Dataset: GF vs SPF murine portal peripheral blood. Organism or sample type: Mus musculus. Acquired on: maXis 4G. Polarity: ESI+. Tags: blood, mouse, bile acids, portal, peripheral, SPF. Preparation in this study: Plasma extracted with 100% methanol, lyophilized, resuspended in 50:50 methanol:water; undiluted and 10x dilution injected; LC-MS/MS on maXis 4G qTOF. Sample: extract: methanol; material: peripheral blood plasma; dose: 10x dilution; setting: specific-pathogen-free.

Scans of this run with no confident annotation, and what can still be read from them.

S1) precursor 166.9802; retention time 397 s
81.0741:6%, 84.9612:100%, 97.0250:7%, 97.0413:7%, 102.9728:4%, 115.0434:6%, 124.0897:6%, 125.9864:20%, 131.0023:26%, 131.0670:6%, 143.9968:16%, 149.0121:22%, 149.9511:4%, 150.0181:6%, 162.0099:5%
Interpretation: Likely iron adduct ion: FeC6H7O2+. (p = 0.90)

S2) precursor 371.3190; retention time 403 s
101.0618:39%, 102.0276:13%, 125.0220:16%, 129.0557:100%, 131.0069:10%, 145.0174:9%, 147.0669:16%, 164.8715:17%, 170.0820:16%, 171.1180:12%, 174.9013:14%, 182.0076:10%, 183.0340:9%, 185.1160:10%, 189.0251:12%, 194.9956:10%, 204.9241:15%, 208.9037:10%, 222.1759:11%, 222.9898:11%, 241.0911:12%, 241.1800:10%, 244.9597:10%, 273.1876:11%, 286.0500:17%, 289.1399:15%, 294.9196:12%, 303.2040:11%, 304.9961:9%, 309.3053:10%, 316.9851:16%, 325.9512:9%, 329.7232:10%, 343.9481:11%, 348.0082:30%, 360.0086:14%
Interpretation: No formula scored well. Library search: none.

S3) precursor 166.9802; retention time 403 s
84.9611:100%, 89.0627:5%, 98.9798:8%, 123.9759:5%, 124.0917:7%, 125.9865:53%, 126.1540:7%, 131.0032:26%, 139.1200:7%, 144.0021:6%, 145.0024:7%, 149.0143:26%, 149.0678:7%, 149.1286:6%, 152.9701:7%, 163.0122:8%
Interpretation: Likely iron adduct ion: FeC6H7O2+. (p = 0.90)

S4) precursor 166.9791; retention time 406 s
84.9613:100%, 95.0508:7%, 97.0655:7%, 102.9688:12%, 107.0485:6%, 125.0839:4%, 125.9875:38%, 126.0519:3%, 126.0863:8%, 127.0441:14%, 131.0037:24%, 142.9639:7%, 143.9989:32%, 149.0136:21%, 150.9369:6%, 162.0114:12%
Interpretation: Likely iron adduct ion: FeC6H7O2+. (p = 0.90)

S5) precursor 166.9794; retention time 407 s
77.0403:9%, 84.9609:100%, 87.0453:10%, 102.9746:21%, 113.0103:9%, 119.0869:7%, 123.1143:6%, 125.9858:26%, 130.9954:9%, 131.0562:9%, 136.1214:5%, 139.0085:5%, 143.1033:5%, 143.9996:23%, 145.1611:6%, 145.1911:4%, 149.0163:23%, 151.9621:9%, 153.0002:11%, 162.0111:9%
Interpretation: Likely iron adduct ion: FeC6H7O2+. (p = 0.90)

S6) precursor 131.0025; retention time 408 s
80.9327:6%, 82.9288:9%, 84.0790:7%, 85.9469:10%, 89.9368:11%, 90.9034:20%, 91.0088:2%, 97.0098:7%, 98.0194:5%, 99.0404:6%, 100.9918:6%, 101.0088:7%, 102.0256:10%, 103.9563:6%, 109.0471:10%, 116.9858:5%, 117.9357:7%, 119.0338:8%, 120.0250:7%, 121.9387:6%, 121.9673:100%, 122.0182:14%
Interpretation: Likely inorganic or metal-containing ion. This scan alone may not settle the call. (p = 0.76)

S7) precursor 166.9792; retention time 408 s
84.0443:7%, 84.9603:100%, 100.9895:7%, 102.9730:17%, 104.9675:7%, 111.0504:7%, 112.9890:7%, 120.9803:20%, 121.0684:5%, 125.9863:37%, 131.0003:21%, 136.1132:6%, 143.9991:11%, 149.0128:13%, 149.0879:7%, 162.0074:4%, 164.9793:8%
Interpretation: Likely inorganic or metal-containing ion. (p = 0.80)

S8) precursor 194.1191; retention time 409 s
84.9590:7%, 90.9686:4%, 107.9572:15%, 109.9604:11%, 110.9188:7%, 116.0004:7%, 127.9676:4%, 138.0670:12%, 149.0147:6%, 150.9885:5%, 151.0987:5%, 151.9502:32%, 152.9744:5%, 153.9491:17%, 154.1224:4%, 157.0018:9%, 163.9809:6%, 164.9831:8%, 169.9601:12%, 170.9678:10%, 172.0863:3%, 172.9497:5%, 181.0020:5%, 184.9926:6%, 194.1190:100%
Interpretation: Likely inorganic or metal-containing ion. This scan alone may not settle the call. (p = 0.78)

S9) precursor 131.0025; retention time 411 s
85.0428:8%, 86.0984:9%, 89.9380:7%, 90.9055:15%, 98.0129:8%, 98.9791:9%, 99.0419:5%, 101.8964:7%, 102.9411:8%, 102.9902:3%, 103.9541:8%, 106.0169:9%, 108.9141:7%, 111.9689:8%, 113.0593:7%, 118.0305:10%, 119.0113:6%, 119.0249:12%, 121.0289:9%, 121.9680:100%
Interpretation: Likely inorganic or metal-containing ion. This scan alone may not settle the call. (p = 0.78)

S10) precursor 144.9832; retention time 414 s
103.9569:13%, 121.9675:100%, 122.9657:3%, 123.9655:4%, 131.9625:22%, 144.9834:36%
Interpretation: Likely chromium adduct ion: CrC2H7NO3+. This scan alone may not settle the call. (p = 0.82)

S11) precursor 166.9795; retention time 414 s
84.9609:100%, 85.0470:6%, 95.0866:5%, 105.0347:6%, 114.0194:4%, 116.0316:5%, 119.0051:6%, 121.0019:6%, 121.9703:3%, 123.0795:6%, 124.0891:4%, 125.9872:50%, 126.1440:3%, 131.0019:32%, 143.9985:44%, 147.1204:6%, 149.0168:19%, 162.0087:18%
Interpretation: Likely iron adduct ion: FeC6H7O2+. (p = 0.90)

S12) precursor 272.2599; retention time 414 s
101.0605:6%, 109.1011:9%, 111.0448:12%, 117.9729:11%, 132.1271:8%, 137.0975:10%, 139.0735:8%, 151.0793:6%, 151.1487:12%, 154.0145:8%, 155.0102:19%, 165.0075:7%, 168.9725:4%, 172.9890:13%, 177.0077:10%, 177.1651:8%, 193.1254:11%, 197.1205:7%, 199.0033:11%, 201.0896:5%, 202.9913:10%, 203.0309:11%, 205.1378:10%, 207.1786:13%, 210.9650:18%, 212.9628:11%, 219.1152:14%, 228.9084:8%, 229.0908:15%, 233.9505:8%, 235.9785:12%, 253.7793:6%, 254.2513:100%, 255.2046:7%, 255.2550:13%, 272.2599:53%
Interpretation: The ion is C16H34NO2+. This scan alone may not settle the call.

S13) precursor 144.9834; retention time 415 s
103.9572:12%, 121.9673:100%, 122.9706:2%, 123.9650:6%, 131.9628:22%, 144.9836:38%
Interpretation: Likely chromium adduct ion: CrC2H7NO3+. This scan alone may not settle the call. (p = 0.78)

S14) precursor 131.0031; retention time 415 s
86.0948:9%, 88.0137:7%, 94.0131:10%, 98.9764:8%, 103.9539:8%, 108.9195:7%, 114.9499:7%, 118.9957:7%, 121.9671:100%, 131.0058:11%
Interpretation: Likely inorganic or metal-containing ion. (p = 0.80)

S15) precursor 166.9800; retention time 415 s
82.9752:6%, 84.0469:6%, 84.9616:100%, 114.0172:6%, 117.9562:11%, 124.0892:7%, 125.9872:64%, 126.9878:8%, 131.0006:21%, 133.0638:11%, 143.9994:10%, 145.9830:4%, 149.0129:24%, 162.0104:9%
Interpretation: Likely iron adduct ion: FeC6H7O2+. (p = 0.90)

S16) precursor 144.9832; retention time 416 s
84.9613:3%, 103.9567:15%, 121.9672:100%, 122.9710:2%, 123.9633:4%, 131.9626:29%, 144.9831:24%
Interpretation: Likely chromium adduct ion: CrC2H7NO3+. This scan alone may not settle the call. (p = 0.83)
